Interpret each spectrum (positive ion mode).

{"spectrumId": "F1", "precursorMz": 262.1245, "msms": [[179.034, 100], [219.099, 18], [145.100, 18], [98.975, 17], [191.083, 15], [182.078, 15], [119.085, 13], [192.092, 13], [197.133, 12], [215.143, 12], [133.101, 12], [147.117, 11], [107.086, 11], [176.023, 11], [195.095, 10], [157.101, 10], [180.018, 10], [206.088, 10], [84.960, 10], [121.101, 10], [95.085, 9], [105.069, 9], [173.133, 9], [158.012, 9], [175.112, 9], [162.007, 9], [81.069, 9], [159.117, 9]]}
Likely calcium adduct ion: CaC12H23O2Na+. Retention 6.7 min.

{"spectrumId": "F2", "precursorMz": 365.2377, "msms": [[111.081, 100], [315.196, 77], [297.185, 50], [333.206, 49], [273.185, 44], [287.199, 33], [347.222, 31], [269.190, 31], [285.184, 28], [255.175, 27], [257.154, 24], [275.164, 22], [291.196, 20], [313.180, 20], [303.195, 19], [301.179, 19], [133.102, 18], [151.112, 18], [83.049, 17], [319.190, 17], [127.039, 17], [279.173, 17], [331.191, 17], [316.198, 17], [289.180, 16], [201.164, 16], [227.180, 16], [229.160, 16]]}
Likely calcium adduct ion: CaC18H38O3Na+. Retention 7.5 min.

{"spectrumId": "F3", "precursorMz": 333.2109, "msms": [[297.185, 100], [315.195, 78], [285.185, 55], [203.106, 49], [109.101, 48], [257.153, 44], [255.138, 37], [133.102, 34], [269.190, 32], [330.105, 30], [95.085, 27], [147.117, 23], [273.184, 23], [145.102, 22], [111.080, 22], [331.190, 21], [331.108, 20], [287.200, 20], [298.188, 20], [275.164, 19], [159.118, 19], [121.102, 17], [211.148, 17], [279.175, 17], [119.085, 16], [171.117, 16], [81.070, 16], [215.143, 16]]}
Likely calcium adduct ion: CaC16H37O2S+. Retention 7.4 min.

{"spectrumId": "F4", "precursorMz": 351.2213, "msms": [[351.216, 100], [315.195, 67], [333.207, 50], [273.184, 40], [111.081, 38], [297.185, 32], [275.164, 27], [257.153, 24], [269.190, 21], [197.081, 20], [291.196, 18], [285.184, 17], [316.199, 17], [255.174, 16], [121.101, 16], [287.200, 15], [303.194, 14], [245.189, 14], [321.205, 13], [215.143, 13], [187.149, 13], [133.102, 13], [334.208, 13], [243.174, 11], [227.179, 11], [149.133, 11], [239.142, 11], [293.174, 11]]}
Likely calcium adduct ion: CaC16H39O3S+. Retention 6.4 min.

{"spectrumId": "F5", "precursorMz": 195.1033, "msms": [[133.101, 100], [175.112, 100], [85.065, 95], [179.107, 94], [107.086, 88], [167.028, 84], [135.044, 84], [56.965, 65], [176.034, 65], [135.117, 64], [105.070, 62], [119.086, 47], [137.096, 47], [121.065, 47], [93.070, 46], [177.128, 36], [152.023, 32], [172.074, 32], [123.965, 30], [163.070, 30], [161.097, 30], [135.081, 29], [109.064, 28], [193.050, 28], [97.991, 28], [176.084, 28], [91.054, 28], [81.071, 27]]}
Best ion formula, uncertain: C11H15O3+. Retention 7.0 min.

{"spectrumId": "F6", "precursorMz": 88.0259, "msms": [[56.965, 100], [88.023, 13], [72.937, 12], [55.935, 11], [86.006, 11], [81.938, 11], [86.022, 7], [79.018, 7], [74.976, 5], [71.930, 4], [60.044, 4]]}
Reads as inorganic or metal-containing ion. Retention 6.3 min.

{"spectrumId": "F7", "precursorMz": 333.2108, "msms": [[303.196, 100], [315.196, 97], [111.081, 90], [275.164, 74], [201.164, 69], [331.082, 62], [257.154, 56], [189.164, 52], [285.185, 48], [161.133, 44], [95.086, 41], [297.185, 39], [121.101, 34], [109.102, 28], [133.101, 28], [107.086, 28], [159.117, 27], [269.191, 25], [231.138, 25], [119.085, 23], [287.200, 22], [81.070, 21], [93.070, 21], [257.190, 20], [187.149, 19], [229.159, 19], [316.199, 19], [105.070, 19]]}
Likely calcium adduct ion: CaC16H37O2S+. Retention 8.0 min.

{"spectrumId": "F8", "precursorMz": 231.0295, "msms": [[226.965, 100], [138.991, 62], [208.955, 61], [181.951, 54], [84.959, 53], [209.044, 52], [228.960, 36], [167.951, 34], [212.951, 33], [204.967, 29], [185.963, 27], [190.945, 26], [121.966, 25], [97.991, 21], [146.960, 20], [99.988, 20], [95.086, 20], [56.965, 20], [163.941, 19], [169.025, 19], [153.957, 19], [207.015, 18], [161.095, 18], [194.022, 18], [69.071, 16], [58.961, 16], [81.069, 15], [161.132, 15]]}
Reads as inorganic or metal-containing ion. Retention 5.3 min.

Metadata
Organism or sample type: Psiadia dentata
Material: leaves
Method: MS/MS collision energy 20 eV, positive mode
Data set: LC-MS/MS analysis of Psiadia dentata from Reunion Island
